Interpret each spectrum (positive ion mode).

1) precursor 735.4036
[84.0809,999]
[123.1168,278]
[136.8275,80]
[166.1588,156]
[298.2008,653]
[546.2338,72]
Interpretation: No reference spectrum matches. No formula scored well. Low-mass fragments fit 166.1588 C11H20N+, 123.1168 C9H15+, 84.0809 C5H10N+. Often a marker: 84.0809 (lysine or pipecolate immonium); isomers are possible. Eluted at 190 s.

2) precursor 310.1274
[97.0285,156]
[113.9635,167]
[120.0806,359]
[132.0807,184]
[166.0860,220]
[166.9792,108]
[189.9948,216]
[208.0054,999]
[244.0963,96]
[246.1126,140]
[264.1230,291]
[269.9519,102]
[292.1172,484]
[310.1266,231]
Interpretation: Tentative composition C15H20NO6+. Confidence 0.80. Eluted at 50 s.
Peak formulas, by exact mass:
  m/z 310.1266 C15H20NO6+ (precursor)
  m/z 292.1172 C15H18NO5+
  m/z 264.1230 C14H18NO4+
  m/z 246.1126 C14H16NO3+
  m/z 244.0963 C14H14NO3+
  m/z 166.0860 C9H12NO2+
  m/z 132.0807 C9H10N+
  m/z 120.0806 C8H10N+
  m/z 97.0285 C5H5O2+

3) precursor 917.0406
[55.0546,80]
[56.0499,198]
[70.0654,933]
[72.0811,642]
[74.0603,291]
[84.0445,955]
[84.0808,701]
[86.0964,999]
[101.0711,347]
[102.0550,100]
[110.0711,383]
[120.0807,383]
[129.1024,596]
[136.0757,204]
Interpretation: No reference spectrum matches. No formula scored well. Low-mass fragments fit 136.0757 C8H10NO+, 129.1024 C6H13N2O+, 120.0807 C8H10N+, 110.0711 C5H8N3+, 102.0550 C4H8NO2+, 101.0711 C4H9N2O+, 86.0964 C5H12N+, 84.0808 C5H10N+, 84.0445 C4H6NO+, 74.0603 C3H8NO+, 72.0811 C4H10N+, 70.0654 C4H8N+, 56.0499 C3H6N+, 55.0546 C4H7+. Often a marker: 136.0757 (tyrosine immonium), 120.0807 (phenylalanine immonium), 110.0711 (histidine immonium); isomers are possible. Eluted at 328 s.

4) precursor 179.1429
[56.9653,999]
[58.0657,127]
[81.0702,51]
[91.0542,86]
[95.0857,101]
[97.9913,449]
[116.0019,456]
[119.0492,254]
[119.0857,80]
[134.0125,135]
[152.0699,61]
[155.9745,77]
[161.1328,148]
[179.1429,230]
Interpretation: Tentative composition C12H19O+. Possibly formed in the source. Some main peaks are unassigned, so the spectrum may be mixed. Eluted at 273 s.

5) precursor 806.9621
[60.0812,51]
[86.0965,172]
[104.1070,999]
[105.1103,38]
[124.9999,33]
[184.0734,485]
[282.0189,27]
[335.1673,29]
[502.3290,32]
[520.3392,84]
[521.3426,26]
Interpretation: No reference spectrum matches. No formula scored well. Low-mass fragments fit 104.1070 C5H14NO+, 86.0965 C5H12N+, 60.0812 C3H10N+. Often a marker: 104.1070 (choline); isomers are possible. Eluted at 363 s.

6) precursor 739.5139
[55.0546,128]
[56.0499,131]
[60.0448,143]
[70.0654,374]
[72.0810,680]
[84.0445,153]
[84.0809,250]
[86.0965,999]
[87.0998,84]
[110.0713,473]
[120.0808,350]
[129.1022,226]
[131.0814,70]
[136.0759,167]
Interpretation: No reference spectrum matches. No formula scored well. Low-mass fragments fit 136.0759 C8H10NO+, 131.0814 C5H11N2O2+, 129.1022 C6H13N2O+, 120.0808 C8H10N+, 110.0713 C5H8N3+, 86.0965 C5H12N+, 84.0809 C5H10N+, 84.0445 C4H6NO+, 72.0810 C4H10N+, 70.0654 C4H8N+, 60.0448 C2H6NO+, 56.0499 C3H6N+, 55.0546 C4H7+. Often a marker: 136.0759 (tyrosine immonium), 120.0808 (phenylalanine immonium), 110.0713 (histidine immonium); isomers are possible. Eluted at 278 s.

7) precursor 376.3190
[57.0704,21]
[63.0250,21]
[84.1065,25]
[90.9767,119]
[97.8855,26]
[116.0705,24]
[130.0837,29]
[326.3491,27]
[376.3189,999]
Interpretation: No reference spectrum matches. No formula scored well. Low-mass fragments fit 116.0705 C5H10NO2+, 57.0704 C4H9+. Eluted at 431 s.

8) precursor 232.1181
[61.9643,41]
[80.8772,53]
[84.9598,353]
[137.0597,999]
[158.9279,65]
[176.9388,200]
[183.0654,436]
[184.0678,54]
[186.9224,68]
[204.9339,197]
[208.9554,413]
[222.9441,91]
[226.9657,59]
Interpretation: Tentative composition C10H18NO5+. Confidence 0.76. Eluted at 168 s.
Peak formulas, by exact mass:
  m/z 183.0654 C9H11O4+
  m/z 137.0597 C8H9O2+

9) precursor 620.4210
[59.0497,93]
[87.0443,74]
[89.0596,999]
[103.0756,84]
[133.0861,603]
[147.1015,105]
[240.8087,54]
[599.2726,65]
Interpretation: Likely formula C28H58O13 ([M+NH4]+, ion C28H62NO13+). Likely class: Organooxygen compounds. Confidence 0.82. Eluted at 224 s.
Candidates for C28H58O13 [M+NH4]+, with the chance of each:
  COCCOCCOCCOCCOCCOCCOCCOCCOCCOCCOCCOCCOC(C)C 0.10
  not listed 0.90
Peak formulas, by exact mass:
  m/z 147.1015 C7H15O3+
  m/z 133.0861 C6H13O3+
  m/z 103.0756 C5H11O2+
  m/z 89.0596 C4H9O2+
  m/z 87.0443 C4H7O2+
  m/z 59.0497 C3H7O+

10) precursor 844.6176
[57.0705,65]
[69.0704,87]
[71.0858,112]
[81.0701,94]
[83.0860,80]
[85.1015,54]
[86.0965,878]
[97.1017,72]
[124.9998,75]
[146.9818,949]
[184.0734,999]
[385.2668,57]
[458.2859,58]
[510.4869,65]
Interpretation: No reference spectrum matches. No formula scored well. Low-mass fragments fit 97.1017 C7H13+, 86.0965 C5H12N+, 85.1015 C6H13+, 83.0860 C6H11+, 81.0701 C6H9+, 71.0858 C5H11+, 69.0704 C5H9+, 57.0705 C4H9+. Eluted at 494 s.

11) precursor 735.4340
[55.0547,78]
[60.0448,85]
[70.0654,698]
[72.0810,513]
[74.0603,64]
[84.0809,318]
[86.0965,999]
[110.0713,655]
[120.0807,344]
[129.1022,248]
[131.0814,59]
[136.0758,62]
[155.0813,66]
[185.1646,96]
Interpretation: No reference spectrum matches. No formula scored well. Low-mass fragments fit 155.0813 C7H11N2O2+, 136.0758 C8H10NO+, 131.0814 C5H11N2O2+, 129.1022 C6H13N2O+, 120.0807 C8H10N+, 110.0713 C5H8N3+, 86.0965 C5H12N+, 84.0809 C5H10N+, 74.0603 C3H8NO+, 72.0810 C4H10N+, 70.0654 C4H8N+, 60.0448 C2H6NO+, 55.0547 C4H7+. Often a marker: 120.0807 (phenylalanine immonium), 110.0713 (histidine immonium), 86.0965 (leucine or isoleucine immonium); isomers are possible. Eluted at 260 s.

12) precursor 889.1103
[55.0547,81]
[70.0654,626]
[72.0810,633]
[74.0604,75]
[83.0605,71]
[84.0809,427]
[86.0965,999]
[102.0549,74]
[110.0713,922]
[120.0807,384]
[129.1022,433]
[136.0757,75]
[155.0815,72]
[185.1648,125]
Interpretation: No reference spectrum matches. No formula scored well. Low-mass fragments fit 155.0815 C7H11N2O2+, 136.0757 C8H10NO+, 129.1022 C6H13N2O+, 120.0807 C8H10N+, 110.0713 C5H8N3+, 102.0549 C4H8NO2+, 86.0965 C5H12N+, 84.0809 C5H10N+, 83.0605 C4H7N2+, 74.0604 C3H8NO+, 72.0810 C4H10N+, 70.0654 C4H8N+, 55.0547 C4H7+. Often a marker: 120.0807 (phenylalanine immonium), 110.0713 (histidine immonium), 86.0965 (leucine or isoleucine immonium); isomers are possible. Eluted at 267 s.

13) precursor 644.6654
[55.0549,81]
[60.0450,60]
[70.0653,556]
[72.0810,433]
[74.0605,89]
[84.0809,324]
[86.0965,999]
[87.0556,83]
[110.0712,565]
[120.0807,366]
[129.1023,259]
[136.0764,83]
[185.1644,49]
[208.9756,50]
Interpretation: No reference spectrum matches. No formula scored well. Low-mass fragments fit 136.0764 C8H10NO+, 129.1023 C6H13N2O+, 120.0807 C8H10N+, 110.0712 C5H8N3+, 87.0556 C3H7N2O+, 86.0965 C5H12N+, 84.0809 C5H10N+, 74.0605 C3H8NO+, 72.0810 C4H10N+, 70.0653 C4H8N+, 60.0450 C2H6NO+, 55.0549 C4H7+. Often a marker: 120.0807 (phenylalanine immonium), 110.0712 (histidine immonium), 86.0965 (leucine or isoleucine immonium); isomers are possible. Eluted at 269 s.

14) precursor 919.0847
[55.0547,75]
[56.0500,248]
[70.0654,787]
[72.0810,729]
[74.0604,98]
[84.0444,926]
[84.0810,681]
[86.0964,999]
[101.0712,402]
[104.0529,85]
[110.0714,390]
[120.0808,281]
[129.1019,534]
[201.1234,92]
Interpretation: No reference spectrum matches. No formula scored well. Low-mass fragments fit 120.0808 C8H10N+, 110.0714 C5H8N3+, 101.0712 C4H9N2O+, 86.0964 C5H12N+, 84.0810 C5H10N+, 84.0444 C4H6NO+, 74.0604 C3H8NO+, 72.0810 C4H10N+, 70.0654 C4H8N+, 56.0500 C3H6N+, 55.0547 C4H7+. Often a marker: 120.0808 (phenylalanine immonium), 110.0714 (histidine immonium), 86.0964 (leucine or isoleucine immonium); isomers are possible. Eluted at 333 s.

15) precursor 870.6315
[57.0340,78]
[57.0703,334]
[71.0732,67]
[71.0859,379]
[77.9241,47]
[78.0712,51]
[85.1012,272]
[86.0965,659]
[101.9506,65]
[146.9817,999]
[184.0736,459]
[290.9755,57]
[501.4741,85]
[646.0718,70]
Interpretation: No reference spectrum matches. No formula scored well. Low-mass fragments fit 86.0965 C5H12N+, 85.1012 C6H13+, 71.0859 C5H11+, 57.0703 C4H9+, 57.0340 C3H5O+. Eluted at 475 s.
